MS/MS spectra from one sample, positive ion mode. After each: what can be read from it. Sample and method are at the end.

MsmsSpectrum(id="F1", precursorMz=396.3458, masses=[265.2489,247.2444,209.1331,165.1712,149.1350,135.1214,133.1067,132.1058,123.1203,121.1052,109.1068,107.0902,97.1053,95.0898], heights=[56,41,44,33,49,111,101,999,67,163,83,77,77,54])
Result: Ion formula C24H46NO3+; adduct and structure open. Some main peaks are unassigned, so the spectrum may be mixed. Elutes at 464 s.

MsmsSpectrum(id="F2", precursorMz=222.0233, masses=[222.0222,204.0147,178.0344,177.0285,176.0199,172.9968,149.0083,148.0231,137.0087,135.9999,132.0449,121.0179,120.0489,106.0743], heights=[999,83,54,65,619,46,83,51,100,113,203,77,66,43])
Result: Ion formula probably C10H8NO3S+. A better scan would help confirm this. Elutes at 241 s.

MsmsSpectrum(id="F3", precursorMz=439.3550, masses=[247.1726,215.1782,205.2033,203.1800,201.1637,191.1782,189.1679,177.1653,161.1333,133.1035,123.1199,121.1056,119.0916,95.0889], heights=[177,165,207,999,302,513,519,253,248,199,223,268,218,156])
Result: Ion formula C30H47O2+; adduct and structure open. Elutes at 434 s.

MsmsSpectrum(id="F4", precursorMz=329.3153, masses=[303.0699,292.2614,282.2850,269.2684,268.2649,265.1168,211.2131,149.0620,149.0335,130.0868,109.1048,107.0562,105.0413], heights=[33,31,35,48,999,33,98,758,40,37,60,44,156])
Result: Ion formula probably C19H41N2O2+. The call may need more than this one scan. Elutes at 334 s.
Fragment ions: 268.2649: C17H34NO+ (C2H7NO lost)
Chance of each structure for C19H40N2O2 [M+H]+: 21% N,N-dimethyl-3-(tetradecanoylamino)propan-1-amine oxide, CCCCCCCCCCCCCC(=O)NCCC[N+](C)(C)[O-]; 79% something else

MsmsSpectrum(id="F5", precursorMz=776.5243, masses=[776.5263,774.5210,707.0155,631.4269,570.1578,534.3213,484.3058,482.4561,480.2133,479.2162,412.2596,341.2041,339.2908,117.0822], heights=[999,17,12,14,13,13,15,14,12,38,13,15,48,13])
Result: Ion formula probably C38H71N7NaO8+. Another ion of the same compound would help confirm this. Elutes at 365 s.
Fragment ions: 479.2162: C20H32N4NaO8+

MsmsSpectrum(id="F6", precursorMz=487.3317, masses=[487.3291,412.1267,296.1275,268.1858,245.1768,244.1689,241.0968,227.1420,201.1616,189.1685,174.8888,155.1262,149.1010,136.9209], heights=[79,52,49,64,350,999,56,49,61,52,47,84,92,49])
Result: Ion formula probably C32H43N2O2+. Another ion of the same compound would help confirm this. Elutes at 286 s.

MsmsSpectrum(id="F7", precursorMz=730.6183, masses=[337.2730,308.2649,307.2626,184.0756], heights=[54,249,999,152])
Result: Ion formula probably C42H84NO8+. Elutes at 588 s.
Fragment ions: 184.0756: C12H10NO+; 307.2626: C20H35O2+; 337.2730: C21H37O3+
Chance of each structure for C42H80O8 [M+NH4]+: 21% CCCCCC=CCC=CCCCCCCCC(=O)OCCOCCOCCOCCOCCOCCOCCCCCCCCCCCC (in silico); 79% something else

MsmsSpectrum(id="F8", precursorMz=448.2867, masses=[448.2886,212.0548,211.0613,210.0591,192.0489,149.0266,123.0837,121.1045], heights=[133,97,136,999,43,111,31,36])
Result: Likely formula C26H41NO3S ([M+H]+, ion C26H42NO3S+). Elutes at 545 s.
Fragment ions: 192.0489: C10H10NOS+; 210.0591: C10H12NO2S+; 212.0548: C13H10NS+; 448.2886: precursor
Chance of each structure for C26H41NO3S [M+H]+: 14% CCCCCCCCCCCCCCCC(=O)OCC1CSC(c2ccccc2O)=N1 (in silico); 86% something else

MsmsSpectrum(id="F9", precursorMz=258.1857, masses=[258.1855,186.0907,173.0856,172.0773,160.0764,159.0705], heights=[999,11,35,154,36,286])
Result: Ion formula C17H24NO+; adduct and structure open. Elutes at 306 s.

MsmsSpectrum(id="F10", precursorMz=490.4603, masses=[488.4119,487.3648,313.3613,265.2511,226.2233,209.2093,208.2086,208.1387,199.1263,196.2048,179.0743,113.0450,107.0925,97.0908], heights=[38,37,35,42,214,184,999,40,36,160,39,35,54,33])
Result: Ion formula C32H60NO2+; adduct and structure open. Likely class: Sphingolipids. Elutes at 534 s.
Fragment ions: 208.2086: C14H26N+

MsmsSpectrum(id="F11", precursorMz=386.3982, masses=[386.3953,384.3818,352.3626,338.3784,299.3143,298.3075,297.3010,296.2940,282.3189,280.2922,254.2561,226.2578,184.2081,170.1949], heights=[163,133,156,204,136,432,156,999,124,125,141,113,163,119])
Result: Ion formula probably C24H52NO2+. Some main peaks are unassigned, so the spectrum may be mixed. Elutes at 539 s.

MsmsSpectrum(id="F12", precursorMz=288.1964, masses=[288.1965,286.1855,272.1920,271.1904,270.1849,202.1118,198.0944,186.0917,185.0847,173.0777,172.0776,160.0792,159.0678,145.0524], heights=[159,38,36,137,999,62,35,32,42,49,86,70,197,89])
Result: Candidate ion formulas, none certain: C18H26NO2+, score 0.91. The first would be C18H25NO2 as [M+H]+. If C18H26NO2+: fragment formulas: 270.1849 C18H24NO+, 172.0776 C11H10NO+. Elutes at 278 s.

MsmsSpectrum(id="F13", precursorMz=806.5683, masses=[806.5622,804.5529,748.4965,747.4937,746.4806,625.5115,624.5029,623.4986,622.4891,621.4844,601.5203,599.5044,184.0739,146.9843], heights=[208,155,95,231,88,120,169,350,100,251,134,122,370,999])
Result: A weak lead: PC 38:6, C46H80NO8P, [M+H]+. A better scan would help confirm this. Elutes at 494 s.
Fragment ions: 146.9843: C4H4O4P+; 184.0739: C5H15NO4P+; 599.5044: C39H67O4+; 601.5203: C39H69O4+; 621.4844: C34H70O7P+ (C12H11NO lost)

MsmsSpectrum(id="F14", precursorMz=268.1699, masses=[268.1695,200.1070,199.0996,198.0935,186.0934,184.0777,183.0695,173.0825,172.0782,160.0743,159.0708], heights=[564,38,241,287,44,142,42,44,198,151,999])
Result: Ion formula probably C18H22NO+. Another ion of the same compound would help confirm this. Elutes at 283 s.

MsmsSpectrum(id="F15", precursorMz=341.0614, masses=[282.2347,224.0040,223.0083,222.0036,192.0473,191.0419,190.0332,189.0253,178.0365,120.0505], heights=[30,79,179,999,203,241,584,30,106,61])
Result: Likely formula C14H16N2O4S2 ([M+H]+, ion C14H17N2O4S2+). Elutes at 255 s.
Fragment ions: 178.0365: C6H12NOS2+ (C8H5NO3 lost); 190.0332: C10H8NOS+ (C4H9NO3S lost); 191.0419: C10H9NOS+•; 192.0473: C10H10NOS+ (C4H7NO3S lost); 224.0040: C9H6NO4S+ (C5H11NS lost)

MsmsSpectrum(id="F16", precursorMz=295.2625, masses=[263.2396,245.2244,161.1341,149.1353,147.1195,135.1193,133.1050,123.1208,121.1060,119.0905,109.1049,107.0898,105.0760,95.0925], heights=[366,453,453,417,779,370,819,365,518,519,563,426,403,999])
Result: Ion formula probably C19H35O2+. Some main peaks are unassigned, so the spectrum may be mixed. Elutes at 495 s.

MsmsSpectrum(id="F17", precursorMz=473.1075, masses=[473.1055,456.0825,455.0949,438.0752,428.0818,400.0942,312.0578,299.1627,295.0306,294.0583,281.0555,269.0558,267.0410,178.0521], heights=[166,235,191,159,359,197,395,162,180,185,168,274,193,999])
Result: Mass differences fit NH3 to 456.0825, H2O + NH3 to 438.0752. Candidate ion formulas, none certain: C24H17N4O7+, score 0.39. Elutes at 228 s.

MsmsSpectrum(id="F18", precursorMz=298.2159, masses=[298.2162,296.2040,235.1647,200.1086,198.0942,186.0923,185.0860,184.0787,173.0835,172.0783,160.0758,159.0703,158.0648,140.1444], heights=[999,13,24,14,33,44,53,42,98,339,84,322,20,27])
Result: Ion formula C20H28NO+; adduct and structure open. A better scan would help confirm this. Elutes at 346 s.

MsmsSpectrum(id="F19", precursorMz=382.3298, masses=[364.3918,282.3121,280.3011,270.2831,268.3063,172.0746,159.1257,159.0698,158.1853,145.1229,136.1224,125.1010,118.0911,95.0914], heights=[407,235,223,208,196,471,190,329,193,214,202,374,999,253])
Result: Ion formula probably C23H44NO3+. A better scan would help confirm this. Elutes at 455 s.

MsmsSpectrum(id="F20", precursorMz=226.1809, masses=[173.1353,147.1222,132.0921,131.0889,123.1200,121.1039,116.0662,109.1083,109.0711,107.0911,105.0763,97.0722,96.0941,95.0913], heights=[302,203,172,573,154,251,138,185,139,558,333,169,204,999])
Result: Ion formula probably C13H24NO2+. Some main peaks are unassigned, so the spectrum may be mixed. Elutes at 463 s.

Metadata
Species: Trachymyrmex septentrionalis
Acquired on: impact
Run details: treatment: control (PBS); extract: dichloromethane-methanol 2:1
Dataset: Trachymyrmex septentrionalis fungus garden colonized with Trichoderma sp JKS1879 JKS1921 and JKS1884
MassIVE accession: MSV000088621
